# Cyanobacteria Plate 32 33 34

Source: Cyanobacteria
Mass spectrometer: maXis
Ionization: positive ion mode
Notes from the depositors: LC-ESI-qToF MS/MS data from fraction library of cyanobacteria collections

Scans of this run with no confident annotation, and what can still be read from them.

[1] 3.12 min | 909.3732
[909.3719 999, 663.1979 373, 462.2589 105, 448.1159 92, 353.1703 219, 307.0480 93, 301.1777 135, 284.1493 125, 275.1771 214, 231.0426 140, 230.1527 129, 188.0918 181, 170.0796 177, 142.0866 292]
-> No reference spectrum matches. Formula: undetermined. Small ions: 142.0866 C7H12NO2+.

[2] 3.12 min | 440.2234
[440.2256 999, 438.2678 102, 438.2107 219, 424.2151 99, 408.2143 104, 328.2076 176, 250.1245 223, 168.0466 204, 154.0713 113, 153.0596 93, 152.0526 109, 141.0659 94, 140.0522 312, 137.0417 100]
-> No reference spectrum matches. Formula: undetermined.

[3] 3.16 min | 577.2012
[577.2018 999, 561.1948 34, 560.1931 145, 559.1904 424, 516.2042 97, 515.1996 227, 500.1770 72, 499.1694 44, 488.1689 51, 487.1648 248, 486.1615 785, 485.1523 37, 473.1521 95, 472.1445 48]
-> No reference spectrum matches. Tentative formulas, best first: C22H33N4O14+ 0.10. Neutral losses: H2O to 559.1904.

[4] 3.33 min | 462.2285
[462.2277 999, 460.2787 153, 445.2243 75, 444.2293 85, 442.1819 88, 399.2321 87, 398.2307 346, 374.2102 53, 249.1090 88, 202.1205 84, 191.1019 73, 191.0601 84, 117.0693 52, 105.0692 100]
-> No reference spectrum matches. Formula: undetermined. Small ions: 117.0693 C9H9+, 105.0692 C8H9+.

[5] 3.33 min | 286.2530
[286.2524 999 = C20H32N+ (precursor), 257.2087 37, 251.2071 58, 249.1862 35, 217.1779 34, 216.1739 301 = C15H22N+ (loss of C5H10), 159.1075 29, 158.0930 38, 146.0977 76, 135.1030 42, 134.0962 69 = C9H12N+, 133.1007 28 = C10H13+, 107.0876 28, 95.0845 53 = C7H11+]
-> Ion formula probably C20H32N+. Confidence 0.86.

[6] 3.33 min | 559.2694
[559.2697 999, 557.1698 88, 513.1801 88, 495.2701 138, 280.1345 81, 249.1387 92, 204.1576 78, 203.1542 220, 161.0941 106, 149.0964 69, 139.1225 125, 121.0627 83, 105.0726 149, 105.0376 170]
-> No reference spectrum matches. Formula: undetermined. Small ions: 149.0964 C10H13O+, 139.1225 C8H15N2+.

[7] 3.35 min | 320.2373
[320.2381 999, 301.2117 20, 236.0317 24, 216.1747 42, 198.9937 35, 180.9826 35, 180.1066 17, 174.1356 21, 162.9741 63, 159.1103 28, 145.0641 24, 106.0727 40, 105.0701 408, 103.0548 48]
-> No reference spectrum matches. Tentative formulas, best first: C23H30N+ 0.57. Under C23H30N+: main product ions: 216.1747 C15H22N+, 105.0701 C8H9+, 103.0548 C8H7+.

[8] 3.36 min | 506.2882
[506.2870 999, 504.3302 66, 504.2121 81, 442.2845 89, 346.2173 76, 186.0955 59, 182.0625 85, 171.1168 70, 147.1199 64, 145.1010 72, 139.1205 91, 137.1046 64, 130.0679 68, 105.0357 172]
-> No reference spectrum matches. Formula: undetermined. Small ions: 171.1168 C13H15+, 145.1010 C11H13+.

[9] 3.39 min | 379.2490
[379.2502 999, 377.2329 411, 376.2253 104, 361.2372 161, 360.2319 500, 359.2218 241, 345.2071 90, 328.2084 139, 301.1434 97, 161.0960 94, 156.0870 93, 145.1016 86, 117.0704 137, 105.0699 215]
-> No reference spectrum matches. Tentative formulas, best first: C23H31N4O+ 0.41. Small ions: 145.1016 C11H13+, 117.0704 C9H9+, 105.0699 C8H9+.

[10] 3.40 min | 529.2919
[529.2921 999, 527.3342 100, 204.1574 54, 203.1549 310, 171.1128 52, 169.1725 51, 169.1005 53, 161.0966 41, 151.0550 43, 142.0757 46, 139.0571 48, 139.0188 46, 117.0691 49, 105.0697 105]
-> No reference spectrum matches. Formula: undetermined. Small ions: 169.1005 C13H13+, 117.0691 C9H9+, 105.0697 C8H9+.

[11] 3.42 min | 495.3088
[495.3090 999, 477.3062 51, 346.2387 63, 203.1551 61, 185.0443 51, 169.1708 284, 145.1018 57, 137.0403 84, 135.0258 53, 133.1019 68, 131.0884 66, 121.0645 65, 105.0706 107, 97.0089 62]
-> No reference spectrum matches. Formula: undetermined. Small ions: 169.1708 C10H21N2+, 145.1018 C11H13+, 133.1019 C10H13+, 105.0706 C8H9+.

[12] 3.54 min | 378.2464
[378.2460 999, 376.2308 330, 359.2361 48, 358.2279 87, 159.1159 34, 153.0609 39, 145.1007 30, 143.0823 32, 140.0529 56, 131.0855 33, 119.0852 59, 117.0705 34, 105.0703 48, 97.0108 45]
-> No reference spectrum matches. Tentative formulas, best first: C18H36NO7+ 0.50; C22H36NO2S+ 0.15. The first would be C18H35NO7 as [M+H]+. Under C18H36NO7+: fragment formulas: 159.1159 C12H15+, 145.1007 C11H13+, 131.0855 C10H11+, 119.0852 C9H11+, 117.0705 C9H9+, 105.0703 C8H9+.

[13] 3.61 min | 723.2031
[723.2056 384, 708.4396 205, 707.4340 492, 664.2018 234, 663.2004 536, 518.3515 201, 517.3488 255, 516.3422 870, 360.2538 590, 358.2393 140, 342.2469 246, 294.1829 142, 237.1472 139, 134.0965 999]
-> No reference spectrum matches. Formula: undetermined. Small ions: 134.0965 C9H12N+.

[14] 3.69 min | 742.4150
[742.4158 999 = C40H57N5NaO7+ (precursor), 506.2969 13, 421.2476 52, 413.1797 9, 398.1871 13, 397.1843 33, 387.2010 21, 379.6923 17, 378.2020 18, 377.2202 13, 358.2366 15, 350.2106 18, 316.1636 21, 134.0960 11 = C9H12N+]
-> C40H57N5NaO7+; most likely C40H57N5O7 as [M+Na]+. No structure assigned. Confidence 0.72.

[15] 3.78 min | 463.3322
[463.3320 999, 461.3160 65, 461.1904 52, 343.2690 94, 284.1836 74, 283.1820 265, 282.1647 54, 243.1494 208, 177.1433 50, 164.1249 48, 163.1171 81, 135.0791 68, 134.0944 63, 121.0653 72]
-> Ion formula probably C30H43N2O2+.

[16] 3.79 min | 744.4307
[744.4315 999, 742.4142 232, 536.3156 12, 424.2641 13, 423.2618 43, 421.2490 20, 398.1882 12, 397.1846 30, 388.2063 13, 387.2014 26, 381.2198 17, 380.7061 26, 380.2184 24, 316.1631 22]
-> Ion formula probably C40H59N5NaO7+.

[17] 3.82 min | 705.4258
[705.4243 689 = C40H57N4O7+ (precursor), 515.3308 50, 514.3274 172 = C29H44N3O5+, 359.2417 233, 358.2390 999 = C22H32NO3+, 330.2430 183 = C21H32NO2+, 246.1130 78 = C14H16NO3+, 151.1488 223 = C11H19+, 135.0995 99, 134.0972 755 = C9H12N+]
-> C40H57N4O7+; most likely C40H56N4O7 as [M+H]+. No structure assigned. Likely class: Carboxylic acids and derivatives. Confidence 0.87.

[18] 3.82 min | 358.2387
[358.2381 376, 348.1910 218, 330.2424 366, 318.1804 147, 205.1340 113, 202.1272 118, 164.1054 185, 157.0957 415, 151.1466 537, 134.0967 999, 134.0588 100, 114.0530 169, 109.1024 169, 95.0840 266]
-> Composition C22H32NO3+; not identified further. May be an in-source fragment.

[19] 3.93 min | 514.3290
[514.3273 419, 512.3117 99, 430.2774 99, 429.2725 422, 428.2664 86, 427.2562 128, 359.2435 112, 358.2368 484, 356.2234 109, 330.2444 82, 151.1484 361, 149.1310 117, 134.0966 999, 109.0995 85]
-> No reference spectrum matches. Formula: undetermined. Small ions: 151.1484 C11H19+, 134.0966 C9H12N+.

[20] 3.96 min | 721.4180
[706.4262 222, 705.4236 490, 515.3294 204, 514.3280 681, 512.3132 326, 359.2410 221, 358.2386 999 = C22H32NO3+, 357.2273 199, 356.2231 946 = C22H30NO3+, 330.2431 205 = C21H32NO2+, 167.1435 168 = C11H19O+, 151.1485 195 = C11H19+, 149.1326 367 = C11H17+, 134.0970 753 = C9H12N+]
-> Ion formula probably C40H57N4O8+. Another ion of the same compound would help confirm this. Confidence 0.63.

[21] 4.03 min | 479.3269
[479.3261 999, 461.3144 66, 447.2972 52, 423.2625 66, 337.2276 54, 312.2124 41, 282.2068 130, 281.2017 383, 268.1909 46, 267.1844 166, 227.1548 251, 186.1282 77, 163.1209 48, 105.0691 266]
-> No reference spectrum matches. Tentative formulas, best first: C30H43N2O3+ 0.85. The first would be C30H42N2O3 as [M+H]+. Under C30H43N2O3+: main product ions: 461.3144 C30H41N2O2+, 423.2625 C26H35N2O3+, 337.2276 C22H29N2O+, 281.2017 C19H25N2+, 268.1909 C15H26NO3+, 267.1844 C18H23N2+, 227.1548 C15H19N2+, 186.1282 C13H16N+, 105.0691 C8H9+. Neutral losses: H2O to 461.3144, C4H8 to 423.2625.

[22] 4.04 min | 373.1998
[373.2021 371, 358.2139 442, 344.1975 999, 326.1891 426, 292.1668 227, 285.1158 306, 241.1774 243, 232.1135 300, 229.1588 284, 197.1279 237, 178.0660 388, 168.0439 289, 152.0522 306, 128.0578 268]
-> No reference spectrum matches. Formula: undetermined.

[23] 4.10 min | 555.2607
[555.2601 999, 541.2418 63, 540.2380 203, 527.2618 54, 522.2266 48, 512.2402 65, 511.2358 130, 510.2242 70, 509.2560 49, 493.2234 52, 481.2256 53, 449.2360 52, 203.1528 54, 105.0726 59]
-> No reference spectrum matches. Tentative formulas, best first: C32H35N4O5+ 0.35. Neutral losses: CH2O2 to 509.2560.

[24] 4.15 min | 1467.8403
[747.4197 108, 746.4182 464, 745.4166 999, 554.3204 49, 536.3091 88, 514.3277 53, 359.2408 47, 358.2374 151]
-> Composition C80H116N8NaO16+; not identified further. Another ion of the same compound would help confirm this. Much of the strong signal is not assigned to this ion.

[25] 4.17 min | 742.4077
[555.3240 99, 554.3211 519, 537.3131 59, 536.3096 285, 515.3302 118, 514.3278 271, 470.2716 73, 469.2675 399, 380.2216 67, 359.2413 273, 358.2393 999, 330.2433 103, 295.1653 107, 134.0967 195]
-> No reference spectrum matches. Formula: undetermined. Small ions: 134.0967 C9H12N+.

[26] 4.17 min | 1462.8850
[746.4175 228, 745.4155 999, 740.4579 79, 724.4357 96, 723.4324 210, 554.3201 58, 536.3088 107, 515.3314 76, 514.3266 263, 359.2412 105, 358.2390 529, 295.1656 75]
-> Composition C80H120N9O16+; not identified further. Another ion of the same compound would help confirm this. Much of the strong signal is not assigned to this ion.

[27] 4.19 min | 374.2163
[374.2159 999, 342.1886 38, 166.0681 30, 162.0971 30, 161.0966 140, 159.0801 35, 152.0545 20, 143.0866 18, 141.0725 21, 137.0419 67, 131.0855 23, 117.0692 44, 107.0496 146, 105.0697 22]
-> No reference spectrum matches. Formula: undetermined. Neutral losses: CH4O to 342.1886. Small ions: 131.0855 C10H11+, 117.0692 C9H9+, 107.0496 C7H7O+, 105.0697 C8H9+.

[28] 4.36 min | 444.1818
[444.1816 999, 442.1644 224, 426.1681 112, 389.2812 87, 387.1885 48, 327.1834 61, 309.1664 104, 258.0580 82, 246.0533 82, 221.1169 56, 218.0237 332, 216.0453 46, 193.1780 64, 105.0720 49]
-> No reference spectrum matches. Tentative formulas, best first: C22H31NNaO5S+ 0.09.

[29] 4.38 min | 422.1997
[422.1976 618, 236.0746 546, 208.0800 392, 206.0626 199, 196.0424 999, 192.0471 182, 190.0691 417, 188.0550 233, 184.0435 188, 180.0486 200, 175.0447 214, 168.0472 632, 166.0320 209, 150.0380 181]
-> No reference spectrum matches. Tentative formulas, best first: C22H32NO5S+ 0.50.
